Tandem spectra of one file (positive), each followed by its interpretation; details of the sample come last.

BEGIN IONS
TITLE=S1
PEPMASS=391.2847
93.0684 45
105.0718 51
107.0845 53 C8H11+
109.1004 45 C8H13+
119.0854 115 C9H11+
131.0861 49 C10H11+
133.1011 84 C10H13+
145.1006 103 C11H13+
147.1156 78 C11H15+
149.0926 42
157.1010 90 C12H13+
159.1162 44 C12H15+
161.1344 41
167.1059 43 C10H15O2+
171.1161 65 C13H15+
175.1492 65
207.1374 52 C13H19O2+
213.1605 100
225.1603 44
241.1973 45
319.2408 83 C24H31+
337.2531 163
338.2540 48
355.2628 999 C24H35O2+
356.2674 182
373.2746 86
389.1881 78
END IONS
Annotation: Likely cholic acid, CC(CCC(=O)O)C1CCC2C3C(O)CC4CC(O)CCC4(C)C3CC(O)C12C or a close isomer (C24H40O5, [M+H-H2O]+). Likely class: Steroids and steroid derivatives. (p = 0.73). RT = 3.5 min.
Ranked candidates: cholic acid, CC(CCC(=O)O)C1CCC2C3C(O)CC4CC(O)CCC4(C)C3CC(O)C12C as [M+H-H2O]+ (0.35) | CC(CCC(=O)O)C1CCC2C3CCC4CC(O)CCC4(C)C34OC4CC12C as [M+H]+ (0.04) | 3beta-Hydroxy-11-oxo-5beta-cholan-24-oic Acid, CC(CCC(=O)O)C1CCC2C3CCC4CC(O)CCC4(C)C3C(=O)CC12C as [M+H]+ (0.04) | CC(CCC(=O)O)C1CCC2C3C(O)CC4CC(O)CCC4(C)C3C(O)CC12C as [M+H-H2O]+ (0.04) | 3alpha,12alpha,15alpha-Trihydroxy-5beta-cholan-24-oic Acid, CC(CCC(=O)O)C1CC(O)C2C3CCC4CC(O)CCC4(C)C3CC(O)C12C as [M+H-H2O]+ (0.04) | none of these (0.49)

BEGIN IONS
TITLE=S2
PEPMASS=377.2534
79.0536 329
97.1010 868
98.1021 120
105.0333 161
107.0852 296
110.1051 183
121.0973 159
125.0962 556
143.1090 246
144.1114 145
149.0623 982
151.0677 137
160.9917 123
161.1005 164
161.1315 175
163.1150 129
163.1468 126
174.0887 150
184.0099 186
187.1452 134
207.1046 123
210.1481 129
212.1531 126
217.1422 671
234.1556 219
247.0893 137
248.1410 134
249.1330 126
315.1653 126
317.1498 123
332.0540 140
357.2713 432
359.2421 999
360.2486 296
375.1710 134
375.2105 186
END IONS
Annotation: Tentative composition C19H37O7+. RT = 3.4 min

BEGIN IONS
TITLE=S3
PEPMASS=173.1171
89.0232 47 C3H5O3+
93.0688 132 C7H9+
95.0850 999 C7H11+
96.0903 111
105.0353 71
109.1027 147
113.0608 87
113.0958 555 C7H13O+
119.0873 57
137.0556 61
137.0963 243 C9H13O+
145.0650 62
155.1076 89
END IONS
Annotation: Likely formula C9H16O3 ([M+H]+, ion C9H17O3+). This scan alone may not settle the call. (p = 0.76). RT = 3.3 min

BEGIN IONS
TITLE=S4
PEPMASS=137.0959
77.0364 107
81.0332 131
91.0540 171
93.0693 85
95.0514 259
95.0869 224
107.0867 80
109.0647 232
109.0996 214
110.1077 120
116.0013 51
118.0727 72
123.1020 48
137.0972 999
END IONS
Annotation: Ion formula C9H13O+; adduct and structure open. RT = 3.8 min

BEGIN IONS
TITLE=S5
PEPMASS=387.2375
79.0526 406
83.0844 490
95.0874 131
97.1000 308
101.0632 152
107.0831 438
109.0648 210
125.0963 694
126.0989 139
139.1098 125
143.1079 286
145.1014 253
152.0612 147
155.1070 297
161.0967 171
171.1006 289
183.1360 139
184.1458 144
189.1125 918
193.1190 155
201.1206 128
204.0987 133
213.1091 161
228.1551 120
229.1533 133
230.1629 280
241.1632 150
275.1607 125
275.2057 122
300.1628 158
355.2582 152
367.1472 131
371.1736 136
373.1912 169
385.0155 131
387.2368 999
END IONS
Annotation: Tentative composition C20H35O7+. RT = 3.5 min

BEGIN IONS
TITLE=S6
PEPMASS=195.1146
82.9887 999 H4O3P+
85.0642 72
98.9755 52
107.0878 49
135.0453 104
139.0518 75 C4H12O3P+
179.0759 40
183.0416 54
185.1082 41
END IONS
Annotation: Likely formula C8H19O3P ([M+H]+, ion C8H20O3P+). This scan alone may not settle the call. (p = 0.83). RT = 3.9 min.
Ranked candidates for C8H19O3P [M+H]+: CCCCO[PH](=O)OCCCC (0.10) | none of these (0.90)

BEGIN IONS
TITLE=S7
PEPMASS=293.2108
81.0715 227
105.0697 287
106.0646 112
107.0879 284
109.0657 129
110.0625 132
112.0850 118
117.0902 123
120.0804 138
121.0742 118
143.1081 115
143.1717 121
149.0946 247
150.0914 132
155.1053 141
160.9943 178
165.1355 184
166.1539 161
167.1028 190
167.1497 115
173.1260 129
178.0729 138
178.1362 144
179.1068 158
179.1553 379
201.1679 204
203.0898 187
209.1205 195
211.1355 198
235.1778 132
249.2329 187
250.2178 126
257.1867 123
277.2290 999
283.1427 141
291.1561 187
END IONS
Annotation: Low-mass fragments fit 105.0697 C8H9+. RT = 3.4 min

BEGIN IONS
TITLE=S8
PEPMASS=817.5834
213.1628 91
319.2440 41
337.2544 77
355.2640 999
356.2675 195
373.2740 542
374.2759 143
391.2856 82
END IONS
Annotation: Ion formula C48H81O10+; adduct and structure open. RT = 3.5 min

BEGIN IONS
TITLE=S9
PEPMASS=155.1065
81.0334 64 C5H5O+
81.0681 74
83.0492 56 C5H7O+
85.0277 315 C4H5O2+
93.0701 132 C7H9+
95.0847 999 C7H11+
96.0896 108
99.0439 82 C5H7O2+
99.0809 211 C6H11O+
109.0621 76
109.1012 467 C8H13+
113.0561 129
119.0845 219 C9H11+
127.1121 210 C8H15O+
137.0965 611 C9H13O+
138.0972 85
139.1026 41
142.0537 42
155.1056 899 C9H15O2+ (precursor)
END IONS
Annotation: Likely formula C9H14O2 ([M+H]+, ion C9H15O2+). (p = 0.90). RT = 3.4 min.
Ranked candidates for C9H14O2 [M+H]+: 5-pent-1-enyloxolan-2-one, CCCC=CC1CCC(=O)O1 (0.14) | 5-(3-methylbut-1-enyl)oxolan-2-one, CC(C)C=CC1CCC(=O)O1 (0.04) | none of these (0.82)

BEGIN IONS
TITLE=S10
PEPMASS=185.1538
79.0524 89
81.0706 44 C6H9+
84.9008 66
84.9587 179
85.0639 357 C5H9O+
85.1044 123
86.0672 91
93.0692 230 C7H9+
95.0844 999 C7H11+
97.1030 58
99.0784 108
101.0599 58 C5H9O2+
105.0388 79
112.9965 91
113.0957 662 C7H13O+
114.0990 54
117.9775 100
121.1028 147
124.0796 75
124.1140 73
134.0528 89
134.9824 83
139.1074 89
140.1159 66
141.1355 131
142.1227 73
143.1049 158
148.0229 66
160.9990 87
161.0721 91
165.9825 48
167.1083 52
181.1229 93
181.9507 54
185.1505 143
END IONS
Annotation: Likely formula C11H20O2 ([M+H]+, ion C11H21O2+). (p = 0.76). RT = 3.9 min.
Ranked candidates for C11H20O2 [M+H]+: Ethyl 3-cyclohexylpropanoate, CCOC(=O)CCC1CCCCC1 (0.25) | 2,3-dimethyl-1,4-dioxaspiro[4.6]undecane, CC1OC2(CCCCCC2)OC1C (0.07) | 2,3,8-trimethyl-1,4-dioxaspiro[4.5]decane, CC1CCC2(CC1)OC(C)C(C)O2 (0.06) | 4-methyl-2-(4-methylpent-3-enyl)-1,3-dioxane, CC(C)=CCCC1OCCC(C)O1 (0.04) | undecane-3,6-dione, CCCCCC(=O)CCC(=O)CC (0.03) | none of these (0.55)

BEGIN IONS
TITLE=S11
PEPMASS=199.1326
79.0572 117
81.0681 169
82.0732 95
83.0495 81 C5H7O+
83.0867 364
86.0649 54
95.0917 120
97.0303 88
97.1005 950 C7H13+
98.1052 71
101.0631 88
101.9483 85
106.0340 95
107.0846 415 C8H11+
107.1078 56
109.1032 83
125.0963 999 C8H13O+
126.0969 198
127.1046 49
128.9499 115
135.0790 398
141.1174 78
143.1064 107 C8H15O2+
152.1005 95
153.0895 71
153.1270 85 C10H17O+
171.1003 90 C9H15O3+
171.1411 93
174.9996 68
181.1250 81
196.0660 90
197.0149 88
END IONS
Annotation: Ion formula C11H19O3+; adduct and structure open. This scan alone may not settle the call. (p = 0.98). RT = 3.7 min

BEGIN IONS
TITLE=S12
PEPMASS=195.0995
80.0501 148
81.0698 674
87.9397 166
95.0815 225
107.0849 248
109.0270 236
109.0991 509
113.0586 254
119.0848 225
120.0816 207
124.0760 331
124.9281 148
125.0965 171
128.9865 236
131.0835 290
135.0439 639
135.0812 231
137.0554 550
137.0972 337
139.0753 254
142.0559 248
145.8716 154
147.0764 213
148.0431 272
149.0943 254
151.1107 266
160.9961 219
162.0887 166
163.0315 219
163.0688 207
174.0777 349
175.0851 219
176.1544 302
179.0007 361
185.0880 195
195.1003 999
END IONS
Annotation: Precursor loses CH2O2 to 149.0943, CH2O2 + H2O to 131.0835, C3H2O3 to 109.0991. Low-mass fragments fit 147.0764 C5H11N2O3+, 139.0753 C8H11O2+, 119.0848 C9H11+, 107.0849 C8H11+, 81.0698 C6H9+. RT = 3.4 min

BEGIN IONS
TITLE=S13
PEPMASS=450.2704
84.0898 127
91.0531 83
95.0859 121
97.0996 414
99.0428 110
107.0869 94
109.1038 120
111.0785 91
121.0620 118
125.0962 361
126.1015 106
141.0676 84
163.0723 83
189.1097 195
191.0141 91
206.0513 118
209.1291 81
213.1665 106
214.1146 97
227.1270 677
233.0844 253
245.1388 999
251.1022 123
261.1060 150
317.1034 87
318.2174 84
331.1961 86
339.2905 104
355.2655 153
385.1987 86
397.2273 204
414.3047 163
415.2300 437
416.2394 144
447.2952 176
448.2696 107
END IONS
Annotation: Tentative composition C21H40NO9+. RT = 3.7 min

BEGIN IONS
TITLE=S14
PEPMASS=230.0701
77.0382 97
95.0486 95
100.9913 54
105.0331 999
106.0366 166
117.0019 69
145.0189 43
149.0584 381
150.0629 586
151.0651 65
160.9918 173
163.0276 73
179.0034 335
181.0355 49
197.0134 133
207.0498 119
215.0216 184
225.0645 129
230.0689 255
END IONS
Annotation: Low-mass fragments fit 95.0486 C6H7O+, 77.0382 C6H5+. RT = 3.2 min

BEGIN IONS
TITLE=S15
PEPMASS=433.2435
83.0850 47 C6H11+
97.1009 132 C7H13+
107.0848 42 C8H11+
125.0961 222 C8H13O+
171.1019 205 C9H15O3+
189.1121 225 C9H17O4+
227.1281 702 C12H19O4+
228.1330 73
245.1389 999
246.1422 98
397.2222 167 C21H33O7+
415.2334 358
416.2365 77
END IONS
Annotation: Ion formula C21H37O9+; adduct and structure open. (p = 0.98). RT = 3.6 min

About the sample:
Species: Homo sapiens
Mass spectrometer: maXis
Sample: extract: ethanol extraction; recent antibiotic use: <6 months; material: stool
Dataset: CMI - UVA Fecal Metabolomics 10.11.2018
Keywords: CMI, GNPS, Fecal, Metabolomics
MassIVE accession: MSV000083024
